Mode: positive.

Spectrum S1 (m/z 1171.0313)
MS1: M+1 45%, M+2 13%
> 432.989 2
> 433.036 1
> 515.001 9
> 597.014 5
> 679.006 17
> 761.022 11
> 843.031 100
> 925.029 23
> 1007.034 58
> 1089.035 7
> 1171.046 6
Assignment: Probably not a sample metabolite as such: salt cluster ion, C28H42O28Na15+. RT = 5.1 min

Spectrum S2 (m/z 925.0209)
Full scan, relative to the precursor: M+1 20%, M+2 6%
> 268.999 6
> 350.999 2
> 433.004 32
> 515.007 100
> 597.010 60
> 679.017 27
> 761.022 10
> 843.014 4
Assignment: Probably not a sample metabolite as such: salt cluster ion, C22H33O22Na12+. RT = 5.1 min

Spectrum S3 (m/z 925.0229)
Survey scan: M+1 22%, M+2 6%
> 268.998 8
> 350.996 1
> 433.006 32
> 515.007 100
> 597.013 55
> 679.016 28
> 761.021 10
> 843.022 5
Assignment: Probably not a sample metabolite as such: salt cluster ion, C22H33O22Na12+. RT = 5.1 min

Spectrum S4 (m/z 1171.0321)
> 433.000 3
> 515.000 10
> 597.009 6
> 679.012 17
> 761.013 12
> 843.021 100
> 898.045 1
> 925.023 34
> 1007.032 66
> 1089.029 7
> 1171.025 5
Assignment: Probably not a sample metabolite as such: salt cluster ion, C28H42O28Na15+. RT = 5.1 min

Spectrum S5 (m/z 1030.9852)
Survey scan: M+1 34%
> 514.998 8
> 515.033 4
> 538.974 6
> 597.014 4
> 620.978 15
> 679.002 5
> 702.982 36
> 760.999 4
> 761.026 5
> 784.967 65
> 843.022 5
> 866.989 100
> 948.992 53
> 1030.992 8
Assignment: Probably not a sample metabolite as such: salt cluster ion, C23H37O23ClNa12K+. RT = 5.1 min

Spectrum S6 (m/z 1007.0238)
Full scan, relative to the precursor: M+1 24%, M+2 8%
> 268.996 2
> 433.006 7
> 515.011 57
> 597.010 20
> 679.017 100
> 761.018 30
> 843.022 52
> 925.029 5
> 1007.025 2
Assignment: Probably not a sample metabolite as such: salt cluster ion, C24H36O24Na13+. RT = 5.1 min

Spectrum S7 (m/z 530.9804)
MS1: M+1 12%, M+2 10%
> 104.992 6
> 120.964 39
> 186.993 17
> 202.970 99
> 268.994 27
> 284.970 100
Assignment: Likely inorganic or metal-containing ion. RT = 5.0 min

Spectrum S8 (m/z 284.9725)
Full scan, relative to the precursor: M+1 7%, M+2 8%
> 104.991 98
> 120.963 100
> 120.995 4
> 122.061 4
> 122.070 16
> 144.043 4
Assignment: Probably not a sample metabolite as such: salt cluster ion, C4H9O8PNa3+. This scan alone may not settle the call. RT = 5.0 min

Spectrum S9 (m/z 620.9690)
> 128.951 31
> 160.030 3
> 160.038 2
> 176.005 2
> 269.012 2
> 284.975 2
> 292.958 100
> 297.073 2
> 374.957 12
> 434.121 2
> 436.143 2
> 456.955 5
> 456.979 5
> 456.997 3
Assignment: Likely inorganic or metal-containing ion. RT = 5.1 min

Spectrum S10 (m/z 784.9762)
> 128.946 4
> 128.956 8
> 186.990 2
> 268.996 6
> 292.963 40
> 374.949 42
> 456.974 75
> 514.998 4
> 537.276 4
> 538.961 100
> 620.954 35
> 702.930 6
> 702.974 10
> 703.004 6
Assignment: Probably not a sample metabolite as such: salt cluster ion, C16H27O20Na9K+. This scan alone may not settle the call. RT = 5.1 min

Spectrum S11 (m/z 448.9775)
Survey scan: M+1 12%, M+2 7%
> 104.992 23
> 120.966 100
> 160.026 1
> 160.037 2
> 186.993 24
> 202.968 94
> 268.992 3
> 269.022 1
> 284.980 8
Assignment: Likely inorganic or metal-containing ion. RT = 5.0 min

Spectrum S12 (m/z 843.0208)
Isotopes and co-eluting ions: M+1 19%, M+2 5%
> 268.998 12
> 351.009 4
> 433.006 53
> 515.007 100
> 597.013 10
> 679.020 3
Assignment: Probably not a sample metabolite as such: salt cluster ion, C20H30O20Na11+. RT = 5.1 min

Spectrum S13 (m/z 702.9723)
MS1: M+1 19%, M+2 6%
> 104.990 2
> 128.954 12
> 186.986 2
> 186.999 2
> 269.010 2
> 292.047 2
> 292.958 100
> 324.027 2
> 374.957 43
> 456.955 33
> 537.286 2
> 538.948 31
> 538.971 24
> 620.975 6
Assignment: Probably not a sample metabolite as such: salt cluster ion, C12H20N2O19Na9+. RT = 5.1 min

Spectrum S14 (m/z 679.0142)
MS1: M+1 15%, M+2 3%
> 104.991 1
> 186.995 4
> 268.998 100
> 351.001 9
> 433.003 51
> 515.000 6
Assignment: Probably not a sample metabolite as such: salt cluster ion, C16H24O16Na9+. This scan alone may not settle the call. RT = 5.1 min

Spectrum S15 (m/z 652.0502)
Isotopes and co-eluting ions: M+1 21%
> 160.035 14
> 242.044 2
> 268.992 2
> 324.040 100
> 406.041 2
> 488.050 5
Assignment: Tentative formulas, best first: C17H23N3O22P+ (score 0.08, explains 100%). RT = 5.0 min

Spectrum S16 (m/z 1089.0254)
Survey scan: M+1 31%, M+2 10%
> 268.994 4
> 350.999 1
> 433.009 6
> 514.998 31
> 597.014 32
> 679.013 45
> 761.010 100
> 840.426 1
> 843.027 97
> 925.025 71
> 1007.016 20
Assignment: Probably not a sample metabolite as such: salt cluster ion, C26H39O26Na14+. RT = 5.0 min

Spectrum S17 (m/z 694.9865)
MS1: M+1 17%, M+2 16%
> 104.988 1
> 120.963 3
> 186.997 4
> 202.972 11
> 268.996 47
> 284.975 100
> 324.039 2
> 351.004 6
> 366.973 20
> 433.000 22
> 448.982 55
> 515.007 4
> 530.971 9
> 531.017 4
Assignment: Likely inorganic or metal-containing ion. RT = 5.1 min

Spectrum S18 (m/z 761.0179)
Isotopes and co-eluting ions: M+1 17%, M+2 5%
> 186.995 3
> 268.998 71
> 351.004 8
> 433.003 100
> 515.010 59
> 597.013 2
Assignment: Probably not a sample metabolite as such: salt cluster ion, C18H27O18Na10+. RT = 5.1 min

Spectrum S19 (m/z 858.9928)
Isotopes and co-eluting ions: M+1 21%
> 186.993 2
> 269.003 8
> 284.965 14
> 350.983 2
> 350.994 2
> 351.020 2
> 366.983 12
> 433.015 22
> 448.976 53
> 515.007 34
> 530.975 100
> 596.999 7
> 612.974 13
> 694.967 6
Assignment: Probably not a sample metabolite as such: salt cluster ion, C18H30O22PNa10+. RT = 5.1 min

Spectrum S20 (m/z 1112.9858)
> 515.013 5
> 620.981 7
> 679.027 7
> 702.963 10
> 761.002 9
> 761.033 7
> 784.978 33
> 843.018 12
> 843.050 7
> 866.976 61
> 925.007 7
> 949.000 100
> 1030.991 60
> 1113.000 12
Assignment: Probably not a sample metabolite as such: salt cluster ion, C24H39O28Na13K+. RT = 5.1 min

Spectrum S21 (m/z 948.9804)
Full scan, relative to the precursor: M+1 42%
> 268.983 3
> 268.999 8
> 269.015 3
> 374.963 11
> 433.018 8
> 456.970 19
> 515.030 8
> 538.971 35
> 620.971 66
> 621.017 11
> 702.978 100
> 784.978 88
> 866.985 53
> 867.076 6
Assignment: Probably not a sample metabolite as such: salt cluster ion, C20H33O24Na11K+. RT = 5.1 min

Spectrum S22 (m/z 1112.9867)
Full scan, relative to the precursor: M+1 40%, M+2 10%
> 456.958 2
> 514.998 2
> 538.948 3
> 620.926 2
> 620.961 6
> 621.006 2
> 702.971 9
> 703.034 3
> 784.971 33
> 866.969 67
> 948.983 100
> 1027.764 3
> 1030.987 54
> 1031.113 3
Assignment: Probably not a sample metabolite as such: salt cluster ion, C24H39O28Na13K+. This scan alone may not settle the call. RT = 5.1 min

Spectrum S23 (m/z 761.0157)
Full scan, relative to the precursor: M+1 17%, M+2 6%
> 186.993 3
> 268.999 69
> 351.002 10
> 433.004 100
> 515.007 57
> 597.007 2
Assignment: Probably not a sample metabolite as such: salt cluster ion, C18H27O18Na10+. RT = 5.1 min

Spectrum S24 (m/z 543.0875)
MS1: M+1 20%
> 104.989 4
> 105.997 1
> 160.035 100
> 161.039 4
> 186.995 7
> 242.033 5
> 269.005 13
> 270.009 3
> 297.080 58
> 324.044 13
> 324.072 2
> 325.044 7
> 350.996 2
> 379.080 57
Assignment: Tentative formulas, best first: C16H25N4O13P2+ (score 0.08, explains 96%). RT = 5.1 min

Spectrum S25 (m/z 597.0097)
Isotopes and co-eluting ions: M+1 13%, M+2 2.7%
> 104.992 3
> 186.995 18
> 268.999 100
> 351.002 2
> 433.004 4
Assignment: Probably not a sample metabolite as such: salt cluster ion, C14H21O14Na8+. RT = 5.1 min

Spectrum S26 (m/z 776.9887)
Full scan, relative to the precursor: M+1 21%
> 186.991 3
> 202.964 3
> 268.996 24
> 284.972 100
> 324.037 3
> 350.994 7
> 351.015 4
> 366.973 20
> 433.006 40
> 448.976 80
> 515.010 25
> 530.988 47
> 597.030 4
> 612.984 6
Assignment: Probably not a sample metabolite as such: salt cluster ion, C18H27O18Na9K+. RT = 5.1 min

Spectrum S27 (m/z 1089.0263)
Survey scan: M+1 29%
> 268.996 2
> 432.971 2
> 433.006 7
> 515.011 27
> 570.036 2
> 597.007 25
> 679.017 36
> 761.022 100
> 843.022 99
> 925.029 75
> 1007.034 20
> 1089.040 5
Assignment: Probably not a sample metabolite as such: salt cluster ion, C26H39O26Na14+. RT = 5.1 min

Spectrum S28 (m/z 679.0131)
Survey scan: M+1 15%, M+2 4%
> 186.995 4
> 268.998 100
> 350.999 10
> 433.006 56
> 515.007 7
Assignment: Probably not a sample metabolite as such: salt cluster ion, C16H24O16Na9+. RT = 5.1 min

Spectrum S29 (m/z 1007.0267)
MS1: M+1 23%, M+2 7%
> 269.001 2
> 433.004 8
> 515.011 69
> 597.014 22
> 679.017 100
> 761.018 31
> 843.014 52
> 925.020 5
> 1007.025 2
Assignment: Probably not a sample metabolite as such: salt cluster ion, C24H36O24Na13+. RT = 5.1 min

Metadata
Organism or sample type: Homo sapiens
MS platform: ABI Sciex 6600 TripleTOF
Study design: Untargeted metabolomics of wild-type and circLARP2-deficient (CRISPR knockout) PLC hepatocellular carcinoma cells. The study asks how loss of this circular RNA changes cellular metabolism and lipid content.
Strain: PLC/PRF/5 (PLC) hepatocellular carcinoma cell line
Genotype: wild type
Material: Cultured cells
Run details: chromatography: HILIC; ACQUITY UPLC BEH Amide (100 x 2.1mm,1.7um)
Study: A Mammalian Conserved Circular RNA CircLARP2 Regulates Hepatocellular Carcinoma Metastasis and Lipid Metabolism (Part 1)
